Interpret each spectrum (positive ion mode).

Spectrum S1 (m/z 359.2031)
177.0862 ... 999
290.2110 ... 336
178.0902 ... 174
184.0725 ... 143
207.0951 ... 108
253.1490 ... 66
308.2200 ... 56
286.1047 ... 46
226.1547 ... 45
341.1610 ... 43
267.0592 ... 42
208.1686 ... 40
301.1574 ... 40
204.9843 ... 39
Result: Tentatively COCN(CO)c1nc(N(COC)COC)nc(N(COC)COC)n1 (C14H28N6O6, [M+H-H2O]+). This ion alone may not settle the call. Confidence 0.54. Observed at 267 s.

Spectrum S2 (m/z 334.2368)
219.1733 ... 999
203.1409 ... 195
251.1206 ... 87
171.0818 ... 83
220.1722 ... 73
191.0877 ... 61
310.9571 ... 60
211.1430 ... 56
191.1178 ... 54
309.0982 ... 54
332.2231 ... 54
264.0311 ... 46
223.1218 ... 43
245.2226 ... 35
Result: Tentative composition C20H32NO3+. A better scan would help confirm this. Confidence 0.84. Observed at 273 s.

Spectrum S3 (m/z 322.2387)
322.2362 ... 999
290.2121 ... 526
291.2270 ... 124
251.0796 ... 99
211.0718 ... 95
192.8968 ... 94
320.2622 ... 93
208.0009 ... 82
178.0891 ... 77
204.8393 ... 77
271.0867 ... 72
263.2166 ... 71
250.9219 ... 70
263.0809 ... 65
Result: Tentative composition C19H32NO3+. A better scan would help confirm this. Observed at 288 s.

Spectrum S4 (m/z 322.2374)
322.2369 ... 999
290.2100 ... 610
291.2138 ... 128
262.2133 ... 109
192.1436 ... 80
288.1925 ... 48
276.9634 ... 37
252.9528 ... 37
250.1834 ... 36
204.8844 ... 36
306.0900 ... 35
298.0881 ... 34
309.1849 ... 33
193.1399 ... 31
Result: Composition C19H32NO3+; not identified further. A better scan would help confirm this. Confidence 0.93. Observed at 288 s.

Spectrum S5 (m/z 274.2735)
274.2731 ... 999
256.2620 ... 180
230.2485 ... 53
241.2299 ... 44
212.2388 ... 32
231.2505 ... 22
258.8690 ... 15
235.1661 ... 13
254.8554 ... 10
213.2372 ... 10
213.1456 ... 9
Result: Composition C16H36NO2+; not identified further. A better scan would help confirm this. Confidence 0.93. Observed at 319 s.

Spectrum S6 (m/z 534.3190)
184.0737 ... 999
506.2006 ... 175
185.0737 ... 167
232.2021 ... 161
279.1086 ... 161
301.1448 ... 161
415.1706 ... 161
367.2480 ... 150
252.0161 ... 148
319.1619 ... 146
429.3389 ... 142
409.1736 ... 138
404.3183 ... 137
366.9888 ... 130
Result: Main product ions: 367.2480 C21H35O5+, 184.0737 C5H15NO4P+. Tentative composition C26H49NO8P+. Observed at 324 s.

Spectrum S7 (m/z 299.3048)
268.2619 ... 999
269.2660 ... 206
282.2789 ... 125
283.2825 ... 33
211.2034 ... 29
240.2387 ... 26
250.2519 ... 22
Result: Assigned ions: 282.2789 C18H36NO+, 268.2619 C17H34NO+. Tentatively N-[3-(methylamino)propyl]tetradecanamide, CCCCCCCCCCCCCC(=O)NCCCNC or a related isomer (C18H38N2O, [M+H]+). Confidence 0.50. Observed at 356 s.
Possible structures for C18H38N2O [M+H]+ (probability): N-[3-(methylamino)propyl]tetradecanamide, CCCCCCCCCCCCCC(=O)NCCCNC, p=0.50 | something else, p=0.50

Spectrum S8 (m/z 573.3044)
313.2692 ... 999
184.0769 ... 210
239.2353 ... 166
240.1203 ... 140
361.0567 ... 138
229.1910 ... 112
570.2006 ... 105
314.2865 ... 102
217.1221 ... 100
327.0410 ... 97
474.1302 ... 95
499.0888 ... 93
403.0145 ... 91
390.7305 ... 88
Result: Tentative composition C25H50O12P+. A better scan would help confirm this. Some main peaks are unassigned, so the spectrum may be mixed. Observed at 374 s.

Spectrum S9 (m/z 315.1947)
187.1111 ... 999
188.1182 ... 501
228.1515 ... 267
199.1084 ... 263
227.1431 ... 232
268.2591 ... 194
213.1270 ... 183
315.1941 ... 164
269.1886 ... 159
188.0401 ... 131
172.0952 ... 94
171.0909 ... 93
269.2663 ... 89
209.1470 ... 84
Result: Main product ions: 269.1886 C19H25O+, 227.1431 C16H19O+, 213.1270 C15H17O+, 187.1111 C13H15O+. Tentatively CC(C)c1ccc2c(c1)C(=O)CC1C(C)(C(=O)O)CCCC21C or a related isomer (C20H26O3, [M+H]+). Confidence 0.58. Observed at 378 s.
Possible structures for C20H26O3 [M+H]+ (probability): CC(C)c1ccc2c(c1)C(=O)CC1C(C)(C(=O)O)CCCC21C, p=0.43 | CC(C)c1ccc2c(c1)C(=O)CC1C(C)(OC=O)CCCC21C, p=0.08 | something else, p=0.49

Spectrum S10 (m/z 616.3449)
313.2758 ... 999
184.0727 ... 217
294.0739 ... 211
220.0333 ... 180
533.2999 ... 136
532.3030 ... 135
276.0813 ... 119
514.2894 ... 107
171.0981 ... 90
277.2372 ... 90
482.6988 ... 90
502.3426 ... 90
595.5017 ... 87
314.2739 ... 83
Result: Ion C27H55NO12P+, likely [M+H]+ of C27H54NO12P; structure open. Likely class: Glycerophospholipids. A better scan would help confirm this. Confidence 0.85. Observed at 380 s.
Possible structures for C27H54NO12P [M+H]+ (probability): CCCCCCCCCCCCCCCC(=O)OCC(O)COP(=O)(O)OCCNCC1(O)OCC(O)C(O)C1O, p=0.37 | CCCCCCCCCCCCCCCC(=O)OC(CO)COP(=O)(O)OCCNCC1(O)OCC(O)C(O)C1O, p=0.12 | something else, p=0.51

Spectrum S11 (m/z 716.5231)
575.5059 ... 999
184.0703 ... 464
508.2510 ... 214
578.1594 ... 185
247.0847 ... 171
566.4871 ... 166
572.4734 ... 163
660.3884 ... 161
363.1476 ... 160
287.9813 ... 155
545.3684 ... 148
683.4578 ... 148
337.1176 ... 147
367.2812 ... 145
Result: Tentative composition C39H75NO8P+. Observed at 384 s.

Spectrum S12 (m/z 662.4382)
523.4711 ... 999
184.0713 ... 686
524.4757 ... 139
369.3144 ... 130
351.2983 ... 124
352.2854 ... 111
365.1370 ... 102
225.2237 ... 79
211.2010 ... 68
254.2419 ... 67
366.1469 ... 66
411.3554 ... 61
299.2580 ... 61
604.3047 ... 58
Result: Assigned ions: 523.4711 C33H63O4+, 352.2854 C21H38NO3+. Ion C34H65NO9P+, likely [M+H-H2O]+ of C34H66NO10P; structure open. Likely class: Glycerophospholipids. Confidence 0.75. Observed at 404 s.

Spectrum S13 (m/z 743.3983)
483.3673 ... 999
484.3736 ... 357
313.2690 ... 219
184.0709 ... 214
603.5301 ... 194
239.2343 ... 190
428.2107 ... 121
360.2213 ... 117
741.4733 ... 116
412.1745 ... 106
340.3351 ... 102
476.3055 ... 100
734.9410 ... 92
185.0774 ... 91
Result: Probably PI 25:1;O2, C34H63O15P, as [M+H]+. A better scan would help confirm this. Confidence 0.70. Observed at 405 s.

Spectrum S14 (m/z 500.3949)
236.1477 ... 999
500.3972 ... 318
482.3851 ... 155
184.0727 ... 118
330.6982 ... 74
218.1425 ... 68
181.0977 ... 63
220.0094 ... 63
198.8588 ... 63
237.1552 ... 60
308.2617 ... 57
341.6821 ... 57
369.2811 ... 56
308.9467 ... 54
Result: Ion C28H54NO6+, likely [M+H]+ of C28H53NO6; structure open. Observed at 420 s.

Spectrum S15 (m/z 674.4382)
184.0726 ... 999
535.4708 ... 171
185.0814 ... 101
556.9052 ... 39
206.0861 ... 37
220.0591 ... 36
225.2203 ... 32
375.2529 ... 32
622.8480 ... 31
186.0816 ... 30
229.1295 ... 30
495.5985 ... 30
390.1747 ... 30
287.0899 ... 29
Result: Main product ions: 535.4708 C34H63O4+, 185.0814 C9H13O4+, 184.0726 C5H15NO4P+. Probably PS 29:1, C35H66NO10P, as [M+H-H2O]+. Confidence 0.75. Observed at 431 s.

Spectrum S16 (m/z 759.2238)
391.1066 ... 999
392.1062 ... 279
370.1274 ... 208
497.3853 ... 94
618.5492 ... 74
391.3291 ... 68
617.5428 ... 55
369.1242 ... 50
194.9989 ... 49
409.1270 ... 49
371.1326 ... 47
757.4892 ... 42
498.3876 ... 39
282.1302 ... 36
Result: Tentatively Cc1ccc(OP(=O)(Oc2cccc(C)c2)Oc2ccccc2C)cc1 or a related isomer (C21H21O4P, [2M+Na]+). Likely class: Organic phosphoric acids and derivatives. This ion alone may not settle the call. Confidence 0.52. Observed at 446 s.

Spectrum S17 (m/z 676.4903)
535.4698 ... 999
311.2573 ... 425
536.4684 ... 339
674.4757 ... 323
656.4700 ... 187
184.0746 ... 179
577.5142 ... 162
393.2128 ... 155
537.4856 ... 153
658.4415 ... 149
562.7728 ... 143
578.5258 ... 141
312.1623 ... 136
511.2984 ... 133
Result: Peaks explained: 536.4684 C33H62NO4+, 535.4698 C34H63O4+, 311.2573 C19H35O3+. Composition C36H71NO8P+; not identified further. Observed at 447 s.

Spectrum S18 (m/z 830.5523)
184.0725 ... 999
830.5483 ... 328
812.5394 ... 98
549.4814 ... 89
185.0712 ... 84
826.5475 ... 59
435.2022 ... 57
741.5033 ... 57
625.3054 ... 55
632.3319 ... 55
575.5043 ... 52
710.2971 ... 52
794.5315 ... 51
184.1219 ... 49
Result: Main product ions: 812.5394 C44H79NO10P+, 794.5315 C44H77NO9P+, 741.5033 C41H74O9P+, 575.5043 C37H67O4+, 435.2022 C23H31O8+, 184.0725 C5H15NO4P+. Ion C44H81NO11P+, likely [M+H]+ of C44H80NO11P; structure open. Confidence 0.79. Observed at 448 s.

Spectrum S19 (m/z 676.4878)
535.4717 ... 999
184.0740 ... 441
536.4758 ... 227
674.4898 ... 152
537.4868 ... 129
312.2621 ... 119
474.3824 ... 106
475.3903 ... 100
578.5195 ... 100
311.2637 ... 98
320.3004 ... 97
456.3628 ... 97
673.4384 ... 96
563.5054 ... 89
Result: Assigned ions: 537.4868 C34H65O4+, 535.4717 C34H63O4+, 475.3903 C27H56O4P+, 184.0740 C5H15NO4P+. Tentative composition C36H71NO8P+. Likely class: Glycerophospholipids. Confidence 0.75. Observed at 453 s.

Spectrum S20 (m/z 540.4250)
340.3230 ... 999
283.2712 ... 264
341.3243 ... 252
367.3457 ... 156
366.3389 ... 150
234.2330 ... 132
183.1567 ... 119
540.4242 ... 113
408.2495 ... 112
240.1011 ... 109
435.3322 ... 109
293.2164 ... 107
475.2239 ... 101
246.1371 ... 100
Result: Tentative composition C31H58NO6+. Observed at 453 s.

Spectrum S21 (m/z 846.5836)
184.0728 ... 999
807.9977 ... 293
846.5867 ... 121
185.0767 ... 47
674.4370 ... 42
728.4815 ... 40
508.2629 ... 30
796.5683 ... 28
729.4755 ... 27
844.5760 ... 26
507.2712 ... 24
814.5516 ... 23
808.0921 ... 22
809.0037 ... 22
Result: Fragment formulas: 674.4370 C35H65NO9P+, 184.0728 C5H15NO4P+. Tentative composition C45H85NO11P+. Confidence 0.58. Observed at 462 s.

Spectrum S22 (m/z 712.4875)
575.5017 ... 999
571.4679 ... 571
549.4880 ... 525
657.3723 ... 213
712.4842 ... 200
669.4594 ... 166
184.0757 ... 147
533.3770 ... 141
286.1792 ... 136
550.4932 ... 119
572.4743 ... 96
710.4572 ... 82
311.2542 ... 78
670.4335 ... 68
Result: Tentative composition C37H72NNaO8P+. Likely class: Glycerophospholipids. Confidence 0.68. Observed at 463 s.

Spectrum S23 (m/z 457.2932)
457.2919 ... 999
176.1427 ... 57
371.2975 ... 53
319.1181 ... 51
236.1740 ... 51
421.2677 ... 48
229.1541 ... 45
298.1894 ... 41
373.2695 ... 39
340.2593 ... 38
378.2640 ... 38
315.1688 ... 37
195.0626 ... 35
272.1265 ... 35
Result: Tentative composition C28H41O5+. A better scan would help confirm this. Observed at 465 s.

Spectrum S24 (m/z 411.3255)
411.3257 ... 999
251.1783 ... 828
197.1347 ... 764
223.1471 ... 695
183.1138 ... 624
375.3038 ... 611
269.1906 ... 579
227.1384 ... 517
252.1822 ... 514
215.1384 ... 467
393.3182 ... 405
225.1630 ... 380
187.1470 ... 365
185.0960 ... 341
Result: Composition C28H43O2+; not identified further. Some main peaks are unassigned, so the spectrum may be mixed. Observed at 480 s.

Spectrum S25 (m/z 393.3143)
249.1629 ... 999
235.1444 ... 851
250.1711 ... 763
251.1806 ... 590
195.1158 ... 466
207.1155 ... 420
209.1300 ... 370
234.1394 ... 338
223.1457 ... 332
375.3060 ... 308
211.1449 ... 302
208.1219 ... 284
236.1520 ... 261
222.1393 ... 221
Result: Tentative composition C28H41O+. A better scan would help confirm this. Observed at 481 s.

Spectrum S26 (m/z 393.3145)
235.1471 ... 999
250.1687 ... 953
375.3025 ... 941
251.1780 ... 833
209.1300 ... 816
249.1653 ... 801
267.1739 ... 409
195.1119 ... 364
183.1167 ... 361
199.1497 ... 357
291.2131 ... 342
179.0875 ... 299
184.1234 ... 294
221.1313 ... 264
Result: Assigned ions: 375.3025 C28H39+, 267.1739 C19H23O+, 251.1780 C19H23+, 235.1471 C18H19+. Tentative composition C28H41O+. Observed at 481 s.

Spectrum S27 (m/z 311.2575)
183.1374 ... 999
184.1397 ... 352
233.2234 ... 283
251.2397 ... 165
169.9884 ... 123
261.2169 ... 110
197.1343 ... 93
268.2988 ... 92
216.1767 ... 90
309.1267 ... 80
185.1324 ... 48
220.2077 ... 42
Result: Composition C19H35O3+; not identified further. Some main peaks are unassigned, so the spectrum may be mixed. Observed at 485 s.

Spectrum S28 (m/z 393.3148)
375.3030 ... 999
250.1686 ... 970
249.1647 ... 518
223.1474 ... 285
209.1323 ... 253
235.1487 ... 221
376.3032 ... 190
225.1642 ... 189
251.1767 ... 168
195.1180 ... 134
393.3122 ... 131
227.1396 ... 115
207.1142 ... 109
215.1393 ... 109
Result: Tentative composition C28H41O+. A better scan would help confirm this. Confidence 0.84. Observed at 486 s.
Possible structures (probability): Citreoanthrasteroide B, Cc1c2c(cc3c1CC(O)CC3)C1CCC(C(C)C=CC(C)C(C)C)C1(C)C=C2 as [M+H]+, p=0.13 | ergosta-7,9(11),22-trien-3beta,5beta,6beta-triol, CC(C)C(C)C=CC(C)C1CCC2C3=CC(O)C4(O)CC(O)CCC4(C)C3=CCC21C as [M+H-2H2O]+, p=0.07 | something else, p=0.80

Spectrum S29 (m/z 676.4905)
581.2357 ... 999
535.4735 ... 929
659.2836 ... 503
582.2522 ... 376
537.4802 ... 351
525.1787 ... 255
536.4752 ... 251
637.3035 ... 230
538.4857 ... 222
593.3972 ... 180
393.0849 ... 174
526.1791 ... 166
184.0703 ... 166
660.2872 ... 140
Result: Tentative composition C36H71NO8P+. Some main peaks are unassigned, so the spectrum may be mixed. Observed at 498 s.

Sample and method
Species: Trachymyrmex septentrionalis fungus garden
Instrument: maXis
Run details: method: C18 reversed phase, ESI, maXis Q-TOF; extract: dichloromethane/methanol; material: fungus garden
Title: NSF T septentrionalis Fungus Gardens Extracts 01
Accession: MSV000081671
